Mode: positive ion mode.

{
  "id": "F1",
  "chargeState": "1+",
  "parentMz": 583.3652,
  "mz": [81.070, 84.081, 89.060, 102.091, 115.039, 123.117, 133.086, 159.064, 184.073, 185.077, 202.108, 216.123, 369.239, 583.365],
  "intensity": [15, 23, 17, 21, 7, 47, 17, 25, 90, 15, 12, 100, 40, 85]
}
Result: Fragments with one fitting formula: 133.086 C6H13O3+, 123.117 C9H15+, 115.039 C5H7O3+, 89.060 C4H9O2+, 84.081 C5H10N+, 81.070 C6H9+. Commonly read as 133.086 (polyethylene glycol unit), 89.060 (polyethylene glycol unit), 84.081 (lysine or pipecolate immonium), though other structures fit. No formula scored well. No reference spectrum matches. RT 205 s.

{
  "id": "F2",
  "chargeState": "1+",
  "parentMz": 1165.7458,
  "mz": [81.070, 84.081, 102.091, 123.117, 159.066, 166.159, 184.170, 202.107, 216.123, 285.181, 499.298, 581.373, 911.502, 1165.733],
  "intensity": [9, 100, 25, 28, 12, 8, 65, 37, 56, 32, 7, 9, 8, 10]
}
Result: Fragments with one fitting formula: 166.159 C11H20N+, 123.117 C9H15+, 84.081 C5H10N+, 81.070 C6H9+. Commonly read as 84.081 (lysine or pipecolate immonium), though other structures fit. No formula scored well. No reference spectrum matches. RT 152 s.

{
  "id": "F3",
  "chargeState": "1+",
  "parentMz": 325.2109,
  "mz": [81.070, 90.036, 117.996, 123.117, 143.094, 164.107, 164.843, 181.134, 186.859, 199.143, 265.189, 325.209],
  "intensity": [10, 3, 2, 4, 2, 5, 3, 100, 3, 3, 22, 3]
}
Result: Precursor loses C2H4O2 to 265.189. Fragments with one fitting formula: 81.070 C6H9+. Ranked ion formulas (unconfirmed): C17H29N2O4+ (score 0.29, explains 65%). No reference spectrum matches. RT 257 s.

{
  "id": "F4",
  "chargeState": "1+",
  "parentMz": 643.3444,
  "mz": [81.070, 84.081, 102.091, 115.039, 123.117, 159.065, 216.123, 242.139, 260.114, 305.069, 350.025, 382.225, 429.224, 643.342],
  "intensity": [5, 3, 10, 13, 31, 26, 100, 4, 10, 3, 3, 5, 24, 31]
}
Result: Fragments with one fitting formula: 123.117 C9H15+, 115.039 C5H7O3+, 81.070 C6H9+. Ranked ion formulas (unconfirmed): C31H51N2O12+ (score 0.10, explains 93%). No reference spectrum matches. RT 264 s.

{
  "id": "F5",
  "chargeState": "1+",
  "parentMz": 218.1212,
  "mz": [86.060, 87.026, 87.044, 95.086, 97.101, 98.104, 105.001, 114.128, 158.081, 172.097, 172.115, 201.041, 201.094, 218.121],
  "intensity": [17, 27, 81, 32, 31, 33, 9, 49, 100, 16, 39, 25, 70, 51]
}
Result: Precursor loses NH3 to 201.094, CH2O2 to 172.115. Best ion formula, uncertain: C10H20NO2S+. Estimated probability 0.60. RT 177 s.

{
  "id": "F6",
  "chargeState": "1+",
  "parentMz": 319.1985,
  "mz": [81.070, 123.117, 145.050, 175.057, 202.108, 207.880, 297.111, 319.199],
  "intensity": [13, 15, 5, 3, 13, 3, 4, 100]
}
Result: Best ion formula, uncertain: C16H28N2NaO3+. Another ion of the same compound would help confirm this. Estimated probability 0.78. RT 231 s.

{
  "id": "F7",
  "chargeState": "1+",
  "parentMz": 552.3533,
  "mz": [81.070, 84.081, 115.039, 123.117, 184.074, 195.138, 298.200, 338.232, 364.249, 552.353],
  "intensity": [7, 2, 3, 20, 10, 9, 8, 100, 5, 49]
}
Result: Fragments with one fitting formula: 123.117 C9H15+, 81.070 C6H9+. Ranked ion formulas (unconfirmed): C30H50NO8+ (score 0.76, explains 85%). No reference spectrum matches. RT 262 s.

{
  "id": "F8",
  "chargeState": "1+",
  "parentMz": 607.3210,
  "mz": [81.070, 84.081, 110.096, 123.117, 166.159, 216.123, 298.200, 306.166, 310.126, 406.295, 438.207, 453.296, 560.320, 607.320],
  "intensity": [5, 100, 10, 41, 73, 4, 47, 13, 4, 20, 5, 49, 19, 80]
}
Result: Fragments with one fitting formula: 166.159 C11H20N+, 123.117 C9H15+, 110.096 C7H12N+, 84.081 C5H10N+, 81.070 C6H9+. Commonly read as 84.081 (lysine or pipecolate immonium), though other structures fit. No formula scored well. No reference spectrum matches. RT 259 s.

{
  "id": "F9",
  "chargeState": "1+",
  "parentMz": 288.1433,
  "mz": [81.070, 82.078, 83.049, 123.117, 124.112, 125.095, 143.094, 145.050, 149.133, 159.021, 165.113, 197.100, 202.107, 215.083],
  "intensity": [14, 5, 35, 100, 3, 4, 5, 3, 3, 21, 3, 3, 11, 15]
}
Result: Fragments with one fitting formula: 123.117 C9H15+, 83.049 C5H7O+, 81.070 C6H9+. Ranked ion formulas (unconfirmed): C13H22NO6+ (score 0.47, explains 74%). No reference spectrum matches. RT 251 s.

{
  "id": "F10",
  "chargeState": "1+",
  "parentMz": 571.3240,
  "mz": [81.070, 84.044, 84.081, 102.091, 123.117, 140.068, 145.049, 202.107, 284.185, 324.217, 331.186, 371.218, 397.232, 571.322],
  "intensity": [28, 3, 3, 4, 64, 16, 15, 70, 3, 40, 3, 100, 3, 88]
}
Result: Fragments with one fitting formula: 123.117 C9H15+, 81.070 C6H9+. Ranked ion formulas (unconfirmed): C28H47N2O10+ (score 0.12, explains 90%). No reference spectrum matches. RT 237 s.

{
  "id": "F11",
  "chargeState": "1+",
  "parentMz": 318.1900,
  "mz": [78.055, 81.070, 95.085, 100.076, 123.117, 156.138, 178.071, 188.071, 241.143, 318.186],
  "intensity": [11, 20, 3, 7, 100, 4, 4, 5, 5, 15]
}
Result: Fragments with one fitting formula: 123.117 C9H15+, 100.076 C5H10NO+, 81.070 C6H9+, 78.055 C2H8NO2+. Ranked ion formulas (unconfirmed): C15H28NO6+ (score 0.60, explains 91%). The first would be C15H27NO6 as [M+H]+. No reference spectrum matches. RT 150 s.

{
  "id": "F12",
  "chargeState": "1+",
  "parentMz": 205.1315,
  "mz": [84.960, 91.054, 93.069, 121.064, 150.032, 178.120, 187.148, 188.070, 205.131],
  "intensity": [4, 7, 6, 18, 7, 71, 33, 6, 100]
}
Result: Precursor loses HCN to 178.120. Best ion formula, uncertain: C10H18N2NaO+. Estimated probability 0.54. RT 187 s.

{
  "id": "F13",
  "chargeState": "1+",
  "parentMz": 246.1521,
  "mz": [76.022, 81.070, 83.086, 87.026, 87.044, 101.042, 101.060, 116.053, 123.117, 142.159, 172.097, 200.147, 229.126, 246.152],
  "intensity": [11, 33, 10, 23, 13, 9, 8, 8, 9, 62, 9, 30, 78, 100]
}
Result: Precursor loses NH3 to 229.126, CH2O2 to 200.147. Tentatively 2-octyl-1,3-thiazolidine-4-carboxylic acid, CCCCCCCCC1NC(C(=O)O)CS1 (C12H23NO2S, [M+H]+). Class: Carboxylic acids and derivatives. Estimated probability 0.64. RT 226 s.
Chance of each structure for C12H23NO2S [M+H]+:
- 2-octyl-1,3-thiazolidine-4-carboxylic acid, CCCCCCCCC1NC(C(=O)O)CS1 0.64
- something else 0.36

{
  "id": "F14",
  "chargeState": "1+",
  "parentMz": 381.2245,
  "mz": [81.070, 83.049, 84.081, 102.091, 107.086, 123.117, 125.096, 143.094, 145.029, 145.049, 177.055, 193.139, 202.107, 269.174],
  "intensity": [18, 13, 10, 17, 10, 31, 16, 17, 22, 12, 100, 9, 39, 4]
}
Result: Fragments with one fitting formula: 123.117 C9H15+, 107.086 C8H11+, 84.081 C5H10N+, 83.049 C5H7O+, 81.070 C6H9+. No formula scored well. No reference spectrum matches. RT 195 s.

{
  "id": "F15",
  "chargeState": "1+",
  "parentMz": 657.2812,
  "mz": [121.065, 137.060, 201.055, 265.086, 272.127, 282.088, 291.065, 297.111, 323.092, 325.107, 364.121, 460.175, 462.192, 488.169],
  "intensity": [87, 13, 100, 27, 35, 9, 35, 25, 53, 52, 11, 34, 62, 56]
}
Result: Fragments with one fitting formula: 121.065 C8H9O+. No formula scored well. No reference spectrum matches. RT 231 s.

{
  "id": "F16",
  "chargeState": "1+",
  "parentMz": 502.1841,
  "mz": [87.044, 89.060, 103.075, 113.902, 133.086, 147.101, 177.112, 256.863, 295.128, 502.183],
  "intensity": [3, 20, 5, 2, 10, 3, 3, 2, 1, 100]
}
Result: C27H29NNaO7+; most likely C27H29NO7 as [M+Na]+. No structure assigned. Another ion of the same compound would help confirm this. Estimated probability 0.87. RT 186 s.

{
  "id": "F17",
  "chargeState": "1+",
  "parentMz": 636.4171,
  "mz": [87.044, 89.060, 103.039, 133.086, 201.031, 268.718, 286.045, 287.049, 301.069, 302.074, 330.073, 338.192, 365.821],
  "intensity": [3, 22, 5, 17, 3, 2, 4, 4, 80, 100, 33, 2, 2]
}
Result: Best ion formula, uncertain: C28H62NO14+. This spectrum alone may not be enough to confirm it. Estimated probability 0.63. RT 151 s.

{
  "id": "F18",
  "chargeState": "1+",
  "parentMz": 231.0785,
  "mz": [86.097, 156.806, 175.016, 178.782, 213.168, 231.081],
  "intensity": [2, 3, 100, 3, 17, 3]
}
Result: Precursor loses C4H8 to 175.016. Best ion formula, uncertain: C10H16O4P+. May be an in-source fragment. Estimated probability 0.81. RT 234 s.

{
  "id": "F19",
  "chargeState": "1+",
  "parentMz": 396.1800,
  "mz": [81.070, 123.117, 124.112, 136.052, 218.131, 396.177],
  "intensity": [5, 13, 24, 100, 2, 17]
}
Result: Fragments with one fitting formula: 124.112 C8H14N+, 123.117 C9H15+. Ranked ion formulas (unconfirmed): C23H26NO5+ (score 0.89, explains 84%). The first would be C23H25NO5 as [M+H]+. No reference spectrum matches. RT 258 s.

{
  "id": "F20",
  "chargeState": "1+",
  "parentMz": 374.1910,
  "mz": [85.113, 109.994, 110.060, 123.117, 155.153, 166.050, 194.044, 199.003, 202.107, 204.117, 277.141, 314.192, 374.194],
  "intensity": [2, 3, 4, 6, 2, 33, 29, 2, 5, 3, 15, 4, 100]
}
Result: C19H29NNaO5+; most likely C19H29NO5 as [M+Na]+. No structure assigned. Class: Carboxylic acids and derivatives. Estimated probability 0.76. RT 239 s.

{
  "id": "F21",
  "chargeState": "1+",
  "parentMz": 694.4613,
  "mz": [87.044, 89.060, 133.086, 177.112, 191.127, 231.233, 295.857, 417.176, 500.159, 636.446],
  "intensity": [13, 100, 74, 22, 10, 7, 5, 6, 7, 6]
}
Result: C31H68NO15+; most likely C31H64O15 as [M+NH4]+. No structure assigned. Class: Organooxygen compounds. Estimated probability 0.83. RT 182 s.

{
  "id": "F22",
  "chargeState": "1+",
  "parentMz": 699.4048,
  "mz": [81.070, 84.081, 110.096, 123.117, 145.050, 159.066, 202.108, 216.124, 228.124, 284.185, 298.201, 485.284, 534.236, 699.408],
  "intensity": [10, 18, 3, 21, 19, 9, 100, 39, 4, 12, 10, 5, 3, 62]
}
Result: Fragments with one fitting formula: 123.117 C9H15+, 84.081 C5H10N+, 81.070 C6H9+. Commonly read as 84.081 (lysine or pipecolate immonium), though other structures fit. No formula scored well. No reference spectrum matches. RT 144 s.

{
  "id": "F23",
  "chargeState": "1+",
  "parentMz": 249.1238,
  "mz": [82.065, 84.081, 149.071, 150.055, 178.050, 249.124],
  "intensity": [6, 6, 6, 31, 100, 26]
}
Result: C13H17N2O3+; most likely C13H16N2O3 as [M+H]+. No structure assigned. Estimated probability 0.74. RT 172 s.

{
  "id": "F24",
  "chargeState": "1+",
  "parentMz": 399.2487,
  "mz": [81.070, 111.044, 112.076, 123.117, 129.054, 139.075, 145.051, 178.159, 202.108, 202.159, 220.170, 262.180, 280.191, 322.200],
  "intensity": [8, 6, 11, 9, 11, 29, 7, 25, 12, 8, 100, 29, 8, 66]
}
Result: Ranked ion formulas (unconfirmed): C20H35N2O6+ (score 0.67, explains 90%). The first would be C20H34N2O6 as [M+H]+. If C20H35N2O6+: main product ions: 322.200 C18H28NO4+, 262.180 C16H24NO2+, 220.170 C14H22NO+, 139.075 C8H11O2+. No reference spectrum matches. RT 264 s.

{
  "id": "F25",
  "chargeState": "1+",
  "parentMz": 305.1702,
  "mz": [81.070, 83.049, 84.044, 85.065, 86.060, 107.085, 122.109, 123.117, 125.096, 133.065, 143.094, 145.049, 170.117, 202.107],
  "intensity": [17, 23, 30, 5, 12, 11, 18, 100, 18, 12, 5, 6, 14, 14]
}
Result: Fragments with one fitting formula: 107.085 C8H11+, 86.060 C4H8NO+, 85.065 C5H9O+, 84.044 C4H6NO+, 83.049 C5H7O+, 81.070 C6H9+. Commonly read as 84.044 (glutamate or glutamine fragment), though other structures fit. Ranked ion formulas (unconfirmed): C13H25N2O6+ (score 0.45, explains 97%). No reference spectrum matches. RT 251 s.

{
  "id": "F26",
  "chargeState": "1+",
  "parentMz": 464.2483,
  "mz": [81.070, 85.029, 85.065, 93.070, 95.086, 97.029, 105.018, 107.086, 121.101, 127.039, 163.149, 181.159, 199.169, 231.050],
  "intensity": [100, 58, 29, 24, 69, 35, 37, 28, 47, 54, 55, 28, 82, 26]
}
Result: Main product ions: 199.169 C12H23O2+, 95.086 C7H11+, 81.070 C6H9+. Best ion formula, uncertain: C21H38NO10+. Estimated probability 0.81. RT 198 s.

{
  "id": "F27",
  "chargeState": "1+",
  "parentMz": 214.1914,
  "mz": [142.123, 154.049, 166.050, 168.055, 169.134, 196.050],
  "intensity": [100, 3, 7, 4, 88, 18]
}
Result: Precursor loses C2H7N to 169.134. C11H24N3O+; most likely C11H23N3O as [M+H]+. No structure assigned. Estimated probability 0.73. RT 142 s.

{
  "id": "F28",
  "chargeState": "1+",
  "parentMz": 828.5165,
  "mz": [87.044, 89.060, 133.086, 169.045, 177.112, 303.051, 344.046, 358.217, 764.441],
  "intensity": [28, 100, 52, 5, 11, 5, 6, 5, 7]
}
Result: Fragment formulas: 177.112 C8H17O4+, 133.086 C6H13O3+, 89.060 C4H9O2+, 87.044 C4H7O2+. Tentatively OCCOCCOCCOCCOCCOCCOCCOCCOCCOCCOCCOCCOCCOCCOCCOCCOCCOCCO (C36H74O19, [M+NH4]+). Class: Organooxygen compounds. Estimated probability 0.69. RT 168 s.
Chance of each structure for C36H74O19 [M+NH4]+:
- OCCOCCOCCOCCOCCOCCOCCOCCOCCOCCOCCOCCOCCOCCOCCOCCOCCOCCO 0.69
- something else 0.31

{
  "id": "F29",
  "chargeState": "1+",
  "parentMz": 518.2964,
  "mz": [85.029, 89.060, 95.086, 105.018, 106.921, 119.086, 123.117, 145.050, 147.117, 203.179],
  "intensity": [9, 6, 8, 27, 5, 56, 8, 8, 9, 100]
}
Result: Best ion formula, uncertain: C25H44NO10+. Estimated probability 0.67. RT 231 s.

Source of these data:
Sample origin: Zea mays
MS platform: Q-Exactive
Preparation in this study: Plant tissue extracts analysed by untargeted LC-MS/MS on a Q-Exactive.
Time: time point T4
Treatment: uninoculated control
Material: root
Project: Corn Time Laps II
Tags: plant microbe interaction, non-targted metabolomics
